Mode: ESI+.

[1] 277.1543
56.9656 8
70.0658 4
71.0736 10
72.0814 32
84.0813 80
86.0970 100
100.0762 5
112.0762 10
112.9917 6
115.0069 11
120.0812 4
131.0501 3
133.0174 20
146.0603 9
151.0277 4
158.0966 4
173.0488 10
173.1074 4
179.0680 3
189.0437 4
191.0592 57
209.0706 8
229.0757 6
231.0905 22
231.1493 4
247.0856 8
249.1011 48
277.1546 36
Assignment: Likely formula C15H20N2O3 ([M+H]+, ion C15H21N2O3+). (p = 0.81). It comes off at 6.0 min.
Annotated peaks: m/z 70.0658 C4H8N+ | m/z 72.0814 C4H10N+ | m/z 84.0813 C5H10N+ | m/z 86.0970 C5H12N+ | m/z 100.0762 C5H10NO+ | m/z 112.0762 C6H10NO+ | m/z 120.0812 C8H10N+ | m/z 146.0603 C9H8NO+ | m/z 173.1074 C11H13N2+ | m/z 231.0905 C13H13NO3+• | m/z 277.1546 C15H21N2O3+ (precursor)

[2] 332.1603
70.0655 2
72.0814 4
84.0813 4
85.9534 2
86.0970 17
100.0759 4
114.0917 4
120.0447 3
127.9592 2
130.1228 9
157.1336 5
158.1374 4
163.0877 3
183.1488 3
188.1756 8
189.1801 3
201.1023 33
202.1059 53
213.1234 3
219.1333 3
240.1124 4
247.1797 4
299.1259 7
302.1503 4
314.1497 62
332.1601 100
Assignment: Ion formula probably C17H22N3O4+. (p = 0.58). It comes off at 6.1 min.
Annotated peaks: m/z 72.0814 C4H10N+ | m/z 84.0813 C5H10N+ | m/z 86.0970 C5H12N+ | m/z 100.0759 C5H10NO+ | m/z 114.0917 C6H12NO+ | m/z 120.0447 C7H6NO+ | m/z 130.1228 C7H16NO+ | m/z 157.1336 C8H17N2O+ | m/z 163.0877 C9H11N2O+ | m/z 201.1023 C12H13N2O+ | m/z 213.1234 C10H17N2O3+ | m/z 302.1503 C16H20N3O3+ (loss of CH2O) | m/z 314.1497 C17H20N3O3+ (loss of H2O) | m/z 332.1601 C17H22N3O4+ (precursor)

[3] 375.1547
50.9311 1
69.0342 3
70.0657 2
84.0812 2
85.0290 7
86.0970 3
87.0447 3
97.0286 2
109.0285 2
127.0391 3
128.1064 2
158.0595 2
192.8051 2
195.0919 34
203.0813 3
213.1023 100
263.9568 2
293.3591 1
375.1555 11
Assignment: Likely formula C19H22N2O6 ([M+H]+, ion C19H23N2O6+). (p = 0.72). It comes off at 6.2 min.
Annotated peaks: m/z 85.0290 C4H5O2+ | m/z 195.0919 C13H11N2+ | m/z 213.1023 C13H13N2O+ | m/z 375.1555 C19H23N2O6+ (precursor)

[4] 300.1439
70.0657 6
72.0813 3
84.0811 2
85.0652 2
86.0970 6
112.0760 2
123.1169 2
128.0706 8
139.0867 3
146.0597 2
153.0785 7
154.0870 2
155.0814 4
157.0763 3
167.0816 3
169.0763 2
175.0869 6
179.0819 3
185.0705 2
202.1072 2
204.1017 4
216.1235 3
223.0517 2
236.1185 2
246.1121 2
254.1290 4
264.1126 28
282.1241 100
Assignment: Low-mass fragments fit 128.0706 C6H10NO2+, 86.0970 C5H12N+, 70.0657 C4H8N+. Formula: undetermined. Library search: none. It comes off at 6.3 min.

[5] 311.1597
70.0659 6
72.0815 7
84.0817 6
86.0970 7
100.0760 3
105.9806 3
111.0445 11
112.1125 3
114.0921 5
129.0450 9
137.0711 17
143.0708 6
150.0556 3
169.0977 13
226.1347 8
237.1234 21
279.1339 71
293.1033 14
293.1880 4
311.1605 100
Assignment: Neutral losses: CH4O to 279.1339. Ranked ion formulas (unconfirmed): C15H23N2O5+ (78% of fragment height). If right, neutral C15H22N2O5, [M+H]+. If C15H23N2O5+: main product ions: 279.1339 C14H19N2O4+, 237.1234 C12H17N2O3+, 169.0977 C8H13N2O2+, 143.0708 C7H11O3+, 137.0711 C7H9N2O+, 129.0450 C8H5N2+, 114.0921 C6H12NO+, 112.1125 C7H14N+, 111.0445 C6H7O2+, 100.0760 C5H10NO+, 86.0970 C5H12N+, 84.0817 C5H10N+, 72.0815 C4H10N+, 70.0659 C4H8N+. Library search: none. It comes off at 6.3 min.

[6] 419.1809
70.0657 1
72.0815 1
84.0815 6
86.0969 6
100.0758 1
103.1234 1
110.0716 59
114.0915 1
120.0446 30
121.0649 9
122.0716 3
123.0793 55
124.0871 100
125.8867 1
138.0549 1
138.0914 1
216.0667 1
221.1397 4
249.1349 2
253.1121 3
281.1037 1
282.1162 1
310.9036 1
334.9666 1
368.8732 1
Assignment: Low-mass fragments fit 124.0871 C6H10N3+, 121.0649 C8H9O+, 110.0716 C5H8N3+, 86.0969 C5H12N+, 84.0815 C5H10N+. Formula: undetermined. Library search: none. It comes off at 6.4 min.

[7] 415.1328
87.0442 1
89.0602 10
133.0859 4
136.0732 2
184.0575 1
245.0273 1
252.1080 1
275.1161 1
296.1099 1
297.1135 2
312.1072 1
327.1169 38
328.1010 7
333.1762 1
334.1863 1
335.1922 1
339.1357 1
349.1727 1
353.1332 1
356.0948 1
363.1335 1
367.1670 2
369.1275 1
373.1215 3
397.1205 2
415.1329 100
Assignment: Ranked ion formulas (unconfirmed): C21H23N2O5S+ (81% of fragment height). If right, neutral C21H22N2O5S, [M+H]+. If C21H23N2O5S+: fragment formulas: 373.1215 C19H21N2O4S+, 367.1670 C21H23N2O4+, 328.1010 C18H18NO3S+, 327.1169 C18H19N2O2S+, 297.1135 C18H17O4+. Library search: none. It comes off at 6.4 min.

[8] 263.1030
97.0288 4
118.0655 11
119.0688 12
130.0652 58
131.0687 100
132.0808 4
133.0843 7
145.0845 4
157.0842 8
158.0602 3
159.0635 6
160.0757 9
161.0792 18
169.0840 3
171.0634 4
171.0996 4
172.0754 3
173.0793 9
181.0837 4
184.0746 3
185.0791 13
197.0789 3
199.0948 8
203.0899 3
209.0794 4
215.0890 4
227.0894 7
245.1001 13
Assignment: Low-mass fragments fit 130.0652 C9H8N+, 118.0655 C8H8N+. Formula: undetermined. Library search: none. It comes off at 6.5 min.

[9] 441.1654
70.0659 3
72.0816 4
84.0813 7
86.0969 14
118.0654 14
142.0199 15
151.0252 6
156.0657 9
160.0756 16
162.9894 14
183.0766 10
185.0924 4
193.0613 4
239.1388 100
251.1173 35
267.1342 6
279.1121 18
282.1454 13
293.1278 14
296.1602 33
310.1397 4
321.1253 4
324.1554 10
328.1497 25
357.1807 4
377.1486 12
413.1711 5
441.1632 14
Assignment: Neutral losses: C6H10O5 to 279.1121. Low-mass fragments fit 156.0657 C7H10NO3+, 118.0654 C8H8N+, 86.0969 C5H12N+, 84.0813 C5H10N+. Formula: undetermined. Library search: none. It comes off at 6.6 min.

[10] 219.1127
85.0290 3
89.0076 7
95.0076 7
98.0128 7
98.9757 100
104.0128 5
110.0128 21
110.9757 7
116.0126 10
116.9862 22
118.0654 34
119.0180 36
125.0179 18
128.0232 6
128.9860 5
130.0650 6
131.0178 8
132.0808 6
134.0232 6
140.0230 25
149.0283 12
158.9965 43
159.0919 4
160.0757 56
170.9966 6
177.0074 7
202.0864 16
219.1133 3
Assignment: Likely formula C12H14N2O2 ([M+H]+, ion C12H15N2O2+). Some main peaks are unassigned, so the spectrum may be mixed. It comes off at 6.6 min.

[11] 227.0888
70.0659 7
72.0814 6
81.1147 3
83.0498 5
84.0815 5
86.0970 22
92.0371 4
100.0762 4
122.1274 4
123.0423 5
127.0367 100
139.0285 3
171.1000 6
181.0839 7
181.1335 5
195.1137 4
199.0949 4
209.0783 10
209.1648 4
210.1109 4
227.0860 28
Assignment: Neutral losses: H2O to 209.0783. Low-mass fragments fit 83.0498 C5H7O+. Formula: undetermined. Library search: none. It comes off at 6.6 min.

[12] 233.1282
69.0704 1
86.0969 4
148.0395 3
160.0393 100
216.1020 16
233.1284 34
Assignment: Likely 2-(5-aminopentyl)isoindole-1,3-dione, NCCCCCN1C(=O)c2ccccc2C1=O (C13H16N2O2, [M+H]+). (p = 0.77). It comes off at 6.8 min.
Annotated peaks: m/z 86.0969 C5H12N+ | m/z 160.0393 C9H6NO2+ (loss of C4H11N) | m/z 216.1020 C13H14NO2+ (loss of NH3) | m/z 233.1284 C13H17N2O2+ (precursor)
Ranked candidates for C13H16N2O2 [M+H]+: 77% 2-(5-aminopentyl)isoindole-1,3-dione, NCCCCCN1C(=O)c2ccccc2C1=O | 23% not listed

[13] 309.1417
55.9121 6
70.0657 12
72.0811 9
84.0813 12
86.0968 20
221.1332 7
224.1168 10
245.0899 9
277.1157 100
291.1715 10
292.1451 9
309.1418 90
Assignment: Ion formula probably C13H22N2NaO5+. (p = 0.68). It comes off at 7.1 min.
Annotated peaks: m/z 70.0657 C4H8N+ | m/z 72.0811 C4H10N+ | m/z 84.0813 C5H10N+ | m/z 86.0968 C5H12N+ | m/z 277.1157 C12H18N2NaO4+ (loss of CH4O) | m/z 309.1418 C13H22N2NaO5+ (precursor)

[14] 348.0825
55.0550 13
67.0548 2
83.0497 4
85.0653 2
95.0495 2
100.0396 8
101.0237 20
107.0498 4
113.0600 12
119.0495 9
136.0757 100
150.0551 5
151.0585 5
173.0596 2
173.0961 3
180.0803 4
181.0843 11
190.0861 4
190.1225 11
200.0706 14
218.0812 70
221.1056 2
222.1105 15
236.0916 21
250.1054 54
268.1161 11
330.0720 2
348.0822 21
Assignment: Neutral losses: HPO3 to 268.1161, H3PO4 to 250.1054. Low-mass fragments fit 136.0757 C8H10NO+, 113.0600 C6H9O2+, 101.0237 C4H5O3+, 100.0396 C4H6NO2+. Formula: undetermined. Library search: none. It comes off at 7.3 min.

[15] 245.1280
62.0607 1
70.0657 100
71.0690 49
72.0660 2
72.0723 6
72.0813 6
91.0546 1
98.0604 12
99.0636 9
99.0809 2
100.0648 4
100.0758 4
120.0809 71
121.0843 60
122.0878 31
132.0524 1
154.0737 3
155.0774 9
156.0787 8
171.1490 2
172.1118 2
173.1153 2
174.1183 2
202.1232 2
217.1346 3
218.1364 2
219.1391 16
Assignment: Likely cyclo(L-Phe-D-Pro), O=C1NC(Cc2ccccc2)C(=O)N2CCCC12 or a close isomer (C14H16N2O2, [M+H]+). (p = 0.86). It comes off at 7.3 min.
Annotated peaks: m/z 70.0657 C4H8N+ | m/z 72.0813 C4H10N+ | m/z 98.0604 C5H8NO+ | m/z 100.0758 C5H10NO+ | m/z 120.0809 C8H10N+
Ranked candidates for C14H16N2O2 [M+H]+: 86% cyclo(L-Phe-D-Pro), O=C1NC(Cc2ccccc2)C(=O)N2CCCC12 | 14% not listed

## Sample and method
Organism: Caenorhabditis elegans
Mass spectrometer: Q Exactive HF
Genotype: wild type (N2)
Material: spent medium (exo-metabolome)
Method: MS2 acquisition: inc1
Data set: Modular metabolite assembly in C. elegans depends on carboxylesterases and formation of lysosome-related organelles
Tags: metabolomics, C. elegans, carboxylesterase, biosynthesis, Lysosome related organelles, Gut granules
